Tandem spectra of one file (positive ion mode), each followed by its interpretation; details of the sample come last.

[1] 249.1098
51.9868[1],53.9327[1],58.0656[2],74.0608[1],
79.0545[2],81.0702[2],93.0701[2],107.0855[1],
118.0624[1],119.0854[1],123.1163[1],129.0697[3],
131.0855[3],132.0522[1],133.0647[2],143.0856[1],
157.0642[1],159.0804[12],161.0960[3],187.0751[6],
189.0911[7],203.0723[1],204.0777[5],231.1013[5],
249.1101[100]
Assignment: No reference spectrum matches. Formula: undetermined. Low-mass fragments fit 123.1163 C9H15+, 119.0854 C9H11+, 107.0855 C8H11+, 93.0701 C7H9+, 81.0702 C6H9+, 79.0545 C6H7+, 74.0608 C3H8NO+, 58.0656 C3H8N+. Elutes at 3.0 min.

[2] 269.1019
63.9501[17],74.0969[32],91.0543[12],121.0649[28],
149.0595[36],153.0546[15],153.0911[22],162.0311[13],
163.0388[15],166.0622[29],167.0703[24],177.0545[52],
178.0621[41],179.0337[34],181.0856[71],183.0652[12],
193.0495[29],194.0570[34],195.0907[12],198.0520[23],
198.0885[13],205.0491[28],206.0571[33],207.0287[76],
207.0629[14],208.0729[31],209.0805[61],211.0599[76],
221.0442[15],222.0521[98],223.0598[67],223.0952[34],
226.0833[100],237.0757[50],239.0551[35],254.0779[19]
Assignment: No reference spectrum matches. Formula: undetermined. Low-mass fragments fit 91.0543 C7H7+, 74.0969 C4H12N+. Elutes at 3.0 min.

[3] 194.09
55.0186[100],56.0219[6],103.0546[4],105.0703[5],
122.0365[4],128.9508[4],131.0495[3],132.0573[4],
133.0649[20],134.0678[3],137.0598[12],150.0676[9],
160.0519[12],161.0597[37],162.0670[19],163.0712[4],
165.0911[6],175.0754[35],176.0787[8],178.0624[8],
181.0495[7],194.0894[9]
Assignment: Tentatively 3,4-dimethoxy cinnamaldehyde, COc1ccc(C=CC=O)cc1OC (C11H12O3, [M+H]+). What was isolated is the M+1 isotope of that ion. Elutes at 3.0 min.

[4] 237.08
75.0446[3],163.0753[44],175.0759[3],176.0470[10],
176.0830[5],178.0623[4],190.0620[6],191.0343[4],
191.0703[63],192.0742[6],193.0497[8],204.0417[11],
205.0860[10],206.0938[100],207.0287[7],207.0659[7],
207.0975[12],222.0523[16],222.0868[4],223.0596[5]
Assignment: Reads as calcium adduct ion (CaC11H17O3+). Elutes at 3.0 min.

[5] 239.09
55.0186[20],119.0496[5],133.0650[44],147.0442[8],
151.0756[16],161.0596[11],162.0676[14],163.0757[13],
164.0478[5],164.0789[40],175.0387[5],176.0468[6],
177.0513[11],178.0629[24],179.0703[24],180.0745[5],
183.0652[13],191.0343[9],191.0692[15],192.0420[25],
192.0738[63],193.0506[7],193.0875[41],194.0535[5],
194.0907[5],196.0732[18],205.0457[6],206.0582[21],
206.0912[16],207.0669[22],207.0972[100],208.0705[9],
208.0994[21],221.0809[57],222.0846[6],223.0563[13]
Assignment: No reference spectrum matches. Formula: undetermined. Low-mass fragments fit 55.0186 C3H3O+. Elutes at 2.9 min.

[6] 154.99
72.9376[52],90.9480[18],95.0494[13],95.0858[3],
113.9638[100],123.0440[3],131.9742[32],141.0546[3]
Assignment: Likely inorganic or metal-containing ion. Elutes at 3.0 min.

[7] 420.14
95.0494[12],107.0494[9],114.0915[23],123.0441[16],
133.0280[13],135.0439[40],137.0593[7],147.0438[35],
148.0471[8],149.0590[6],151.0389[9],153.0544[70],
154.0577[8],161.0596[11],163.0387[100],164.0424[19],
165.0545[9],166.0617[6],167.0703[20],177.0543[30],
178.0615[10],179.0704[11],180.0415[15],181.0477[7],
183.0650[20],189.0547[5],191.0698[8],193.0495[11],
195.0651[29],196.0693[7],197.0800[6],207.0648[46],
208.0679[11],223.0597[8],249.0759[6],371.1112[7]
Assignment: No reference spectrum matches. Formula: undetermined. Low-mass fragments fit 95.0494 C6H7O+. Elutes at 3.0 min.

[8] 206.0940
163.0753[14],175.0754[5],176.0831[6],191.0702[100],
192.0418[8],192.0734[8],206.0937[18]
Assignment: Reads as calcium adduct ion (CaC6H18N2O3+). Elutes at 3.0 min.

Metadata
Source: Euphorbiaceae
MS platform: Q-Exactive Plus
Preparation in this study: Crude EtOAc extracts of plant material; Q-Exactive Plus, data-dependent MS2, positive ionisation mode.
Method: Q-Exactive Plus, ddMS2, positive mode
Extract: ethyl acetate
Material: plant crude extract
Setting: New Caledonia
Data set: New Caledonian Euphorbiaceae part1
Keywords: euphorbiaceae, new-caledonia
